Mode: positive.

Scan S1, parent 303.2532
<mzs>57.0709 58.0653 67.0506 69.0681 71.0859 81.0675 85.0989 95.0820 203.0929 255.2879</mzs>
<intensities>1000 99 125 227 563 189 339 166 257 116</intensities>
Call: A weak lead: MG 14:0, C17H34O4, [M+H]+. This scan alone may not settle the call. (p = 0.52). Retention time: 1644 s.

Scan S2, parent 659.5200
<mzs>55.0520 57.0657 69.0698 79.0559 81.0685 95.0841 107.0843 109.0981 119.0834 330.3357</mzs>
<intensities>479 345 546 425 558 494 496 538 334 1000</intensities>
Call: Low-mass fragments fit 69.0698 C5H9+. Retention time: 1651 s.

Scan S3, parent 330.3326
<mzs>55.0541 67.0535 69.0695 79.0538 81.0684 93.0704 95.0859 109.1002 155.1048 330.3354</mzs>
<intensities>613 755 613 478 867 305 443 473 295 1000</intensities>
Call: Low-mass fragments fit 95.0859 C7H11+, 93.0704 C7H9+, 79.0538 C6H7+, 69.0695 C5H9+, 55.0541 C4H7+. Retention time: 1655 s.

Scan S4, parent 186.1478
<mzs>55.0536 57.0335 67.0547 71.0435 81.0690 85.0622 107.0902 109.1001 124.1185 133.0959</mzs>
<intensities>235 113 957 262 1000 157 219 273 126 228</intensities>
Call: The ion is C10H20NO2+. This scan alone may not settle the call. (p = 0.92). Retention time: 1657 s.

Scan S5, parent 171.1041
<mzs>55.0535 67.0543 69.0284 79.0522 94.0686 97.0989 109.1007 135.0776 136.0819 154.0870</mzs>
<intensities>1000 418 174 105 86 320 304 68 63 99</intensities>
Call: Unassigned. Retention time: 1662 s.

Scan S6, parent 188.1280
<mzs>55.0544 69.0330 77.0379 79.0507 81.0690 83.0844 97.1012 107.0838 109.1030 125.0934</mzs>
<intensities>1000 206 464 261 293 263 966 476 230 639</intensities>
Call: Ion C9H18NO3+, likely [M+H]+ of C9H17NO3; structure open. (p = 0.89). Retention time: 1665 s.

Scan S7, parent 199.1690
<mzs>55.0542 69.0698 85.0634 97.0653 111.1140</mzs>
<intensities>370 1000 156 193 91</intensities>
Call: Ion C12H23O2+, likely [M+H]+ of C12H22O2; structure open. (p = 0.85). Retention time: 1667 s.
Candidates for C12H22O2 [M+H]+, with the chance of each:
  5-Dodecanolide, CCCCCCCC1CCCC(=O)O1, p=0.30
  hexyl hex-5-enoate, C=CCCCC(=O)OCCCCCC, p=0.05
  1-Octen-3-yl butyrate, C=CC(CCCCC)OC(=O)CCC, p=0.04
  none of these, p=0.61

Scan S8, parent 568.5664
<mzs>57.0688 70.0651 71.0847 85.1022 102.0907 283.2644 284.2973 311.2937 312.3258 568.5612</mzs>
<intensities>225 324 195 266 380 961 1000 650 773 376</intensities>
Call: The ion is C36H74NO3+. Class: Fatty Acyls. (p = 0.99). Retention time: 1668 s.

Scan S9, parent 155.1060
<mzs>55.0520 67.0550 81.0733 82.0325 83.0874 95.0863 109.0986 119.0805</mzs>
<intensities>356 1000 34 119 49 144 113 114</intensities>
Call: Low-mass fragments fit 95.0863 C7H11+, 67.0550 C5H7+. Retention time: 1670 s.

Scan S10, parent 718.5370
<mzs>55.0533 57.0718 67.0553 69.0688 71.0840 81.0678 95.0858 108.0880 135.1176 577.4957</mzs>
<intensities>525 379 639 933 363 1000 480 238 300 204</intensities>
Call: The ion is C39H77NO8P+. Class: Glycerophospholipids. (p = 0.99). Retention time: 1670 s.

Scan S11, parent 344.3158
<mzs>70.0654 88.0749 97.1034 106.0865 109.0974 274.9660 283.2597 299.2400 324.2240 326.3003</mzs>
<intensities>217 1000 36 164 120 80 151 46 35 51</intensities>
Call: Tentatively N,N-bis(2-hydroxyethyl)hexadecanamide, CCCCCCCCCCCCCCCC(=O)N(CCO)CCO or a related isomer (C20H41NO3, [M+H]+). Class: Fatty Acyls. (p = 0.63). Retention time: 1675 s.
Candidates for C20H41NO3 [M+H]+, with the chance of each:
  N,N-bis(2-hydroxyethyl)hexadecanamide, CCCCCCCCCCCCCCCC(=O)N(CCO)CCO, p=0.63
  2-(2-hydroxyethylamino)ethyl hexadecanoate, CCCCCCCCCCCCCCCC(=O)OCCNCCO (in silico), p=0.04
  none of these, p=0.33

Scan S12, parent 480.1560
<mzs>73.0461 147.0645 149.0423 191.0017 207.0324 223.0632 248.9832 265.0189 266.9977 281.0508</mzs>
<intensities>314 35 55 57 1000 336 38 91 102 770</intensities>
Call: Likely siloxane background ion. (p = 0.95). Retention time: 1680 s.

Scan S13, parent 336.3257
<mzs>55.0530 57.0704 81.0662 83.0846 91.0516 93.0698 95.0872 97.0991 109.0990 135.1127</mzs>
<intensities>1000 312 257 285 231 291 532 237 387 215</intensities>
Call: The ion is C22H42NO+. This scan alone may not settle the call. Some main peaks are unassigned, so the spectrum may be mixed. Retention time: 1686 s.

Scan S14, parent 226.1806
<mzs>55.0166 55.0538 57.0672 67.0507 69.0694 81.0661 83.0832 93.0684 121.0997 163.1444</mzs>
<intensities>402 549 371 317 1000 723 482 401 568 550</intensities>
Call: Low-mass fragments fit 69.0694 C5H9+, 55.0538 C4H7+, 55.0166 C3H3O+. Retention time: 1697 s.

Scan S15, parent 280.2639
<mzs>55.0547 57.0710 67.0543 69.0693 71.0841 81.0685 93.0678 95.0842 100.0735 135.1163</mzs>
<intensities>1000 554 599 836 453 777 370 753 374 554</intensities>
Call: The ion is C18H34NO+. Retention time: 1698 s.

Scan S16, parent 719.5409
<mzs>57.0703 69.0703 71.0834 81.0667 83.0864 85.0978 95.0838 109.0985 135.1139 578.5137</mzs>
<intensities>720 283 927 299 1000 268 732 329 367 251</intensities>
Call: Best ion formula, uncertain: C38H76N2O8P+. This ion alone may not settle the call. Retention time: 1701 s.

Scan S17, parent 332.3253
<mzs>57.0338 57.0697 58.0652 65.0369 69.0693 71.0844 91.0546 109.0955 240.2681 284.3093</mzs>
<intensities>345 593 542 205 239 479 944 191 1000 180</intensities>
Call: Low-mass fragments fit 91.0546 C7H7+, 71.0844 C5H11+, 58.0652 C3H8N+, 57.0697 C4H9+, 57.0338 C3H5O+. Possible markers: 91.0546 (benzyl or tropylium). Retention time: 1704 s.

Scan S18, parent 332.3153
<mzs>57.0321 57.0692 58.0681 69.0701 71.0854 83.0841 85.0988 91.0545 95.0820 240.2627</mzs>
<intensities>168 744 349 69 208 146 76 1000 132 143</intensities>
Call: Best ion formula, uncertain: C19H42NO3+. (p = 0.54). Retention time: 1705 s.

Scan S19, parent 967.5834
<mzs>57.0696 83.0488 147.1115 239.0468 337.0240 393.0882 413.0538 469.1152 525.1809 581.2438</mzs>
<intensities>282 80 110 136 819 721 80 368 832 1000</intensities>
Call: Low-mass fragments fit 147.1115 C6H15N2O2+, 57.0696 C4H9+. Retention time: 1711 s.

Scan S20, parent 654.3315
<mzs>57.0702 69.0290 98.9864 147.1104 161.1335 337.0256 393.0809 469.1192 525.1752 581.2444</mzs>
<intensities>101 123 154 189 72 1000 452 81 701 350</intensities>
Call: Tentatively CC(C)(C)c1ccc(OP2(=O)OCC3(CO2)COP(=O)(Oc2ccc(C(C)(C)C)cc2C(C)(C)C)OC3)c(C(C)(C)C)c1 (C33H50O8P2, [M+NH4]+). (p = 0.69). Retention time: 1715 s.
Candidates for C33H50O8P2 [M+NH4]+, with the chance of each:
  CC(C)(C)c1ccc(OP2(=O)OCC3(CO2)COP(=O)(Oc2ccc(C(C)(C)C)cc2C(C)(C)C)OC3)c(C(C)(C)C)c1, p=0.69
  none of these, p=0.31

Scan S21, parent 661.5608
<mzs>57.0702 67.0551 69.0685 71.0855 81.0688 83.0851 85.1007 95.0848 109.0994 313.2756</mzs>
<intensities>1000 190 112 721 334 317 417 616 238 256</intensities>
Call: Best ion formula, uncertain: C38H77O8+. (p = 0.78). Retention time: 1716 s.

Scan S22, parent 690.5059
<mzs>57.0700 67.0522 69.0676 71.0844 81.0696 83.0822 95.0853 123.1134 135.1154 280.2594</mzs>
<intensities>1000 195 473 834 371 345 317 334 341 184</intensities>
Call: Ion C37H73NO8P+, likely [M+NH4]+ of C37H69O8P; structure open. This scan alone may not settle the call. (p = 0.78). Retention time: 1729 s.

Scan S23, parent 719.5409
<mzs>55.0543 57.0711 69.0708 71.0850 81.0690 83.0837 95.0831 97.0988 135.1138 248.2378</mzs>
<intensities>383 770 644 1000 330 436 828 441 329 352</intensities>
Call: Best ion formula, uncertain: C39H77NO8P+. The selected precursor is its M+1 isotope peak. (p = 0.78). Retention time: 1741 s.

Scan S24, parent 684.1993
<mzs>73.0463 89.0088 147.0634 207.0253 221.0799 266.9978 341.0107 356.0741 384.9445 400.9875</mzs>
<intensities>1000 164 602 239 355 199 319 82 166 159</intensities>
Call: Likely siloxane background ion. This scan alone may not settle the call. (p = 0.92). Retention time: 1745 s.

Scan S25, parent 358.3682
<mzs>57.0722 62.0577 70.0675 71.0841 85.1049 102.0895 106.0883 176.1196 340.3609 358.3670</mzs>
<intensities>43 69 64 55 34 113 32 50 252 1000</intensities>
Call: The ion is C22H48NO2+. This scan alone may not settle the call. Retention time: 1759 s.

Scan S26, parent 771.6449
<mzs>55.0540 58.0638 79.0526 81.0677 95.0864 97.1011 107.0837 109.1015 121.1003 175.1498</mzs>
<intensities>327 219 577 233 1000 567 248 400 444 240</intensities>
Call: Best ion formula, uncertain: C44H87N2O8+. This scan alone may not settle the call. (p = 0.56). Retention time: 1761 s.

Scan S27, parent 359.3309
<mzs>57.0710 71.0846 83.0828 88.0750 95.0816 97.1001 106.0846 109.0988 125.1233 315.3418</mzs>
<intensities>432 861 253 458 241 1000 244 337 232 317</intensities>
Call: Precursor loses CO2 to 315.3418. Low-mass fragments fit 97.1001 C7H13+, 88.0750 C4H10NO+, 71.0846 C5H11+, 57.0710 C4H9+. Retention time: 1769 s.

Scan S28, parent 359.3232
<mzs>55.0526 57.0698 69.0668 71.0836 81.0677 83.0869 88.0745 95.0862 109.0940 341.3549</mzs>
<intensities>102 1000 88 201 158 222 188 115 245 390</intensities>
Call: Low-mass fragments fit 95.0862 C7H11+, 88.0745 C4H10NO+, 57.0698 C4H9+. Retention time: 1775 s.

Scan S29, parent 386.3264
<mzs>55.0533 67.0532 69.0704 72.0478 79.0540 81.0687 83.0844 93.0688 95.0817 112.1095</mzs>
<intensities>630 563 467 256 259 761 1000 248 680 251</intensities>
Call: Best ion formula, uncertain: C22H44NO4+. (p = 0.63). Retention time: 1777 s.

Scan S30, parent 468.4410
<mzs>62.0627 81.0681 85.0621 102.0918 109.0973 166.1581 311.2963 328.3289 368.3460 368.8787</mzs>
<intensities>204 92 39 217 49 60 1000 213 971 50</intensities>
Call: Tentatively CCCCCCCCCCCCCCCCCC(=O)OCCN1C(C)(C)CC(O)CC1(C)C or a related isomer (C29H57NO3, [M+H]+). Class: Fatty Acyls. (p = 0.70). Retention time: 1876 s.
Candidates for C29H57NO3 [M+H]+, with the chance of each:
  CCCCCCCCCCCCCCCCCC(=O)OCCN1C(C)(C)CC(O)CC1(C)C, p=0.70
  none of these, p=0.30

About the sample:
Species: Vibrio cholerae
Instrument: 6530A Q-TOF LC/MS
Medium: Lysogeny Broth
Strain: O1 El Tor A1552 smooth variant
Dataset: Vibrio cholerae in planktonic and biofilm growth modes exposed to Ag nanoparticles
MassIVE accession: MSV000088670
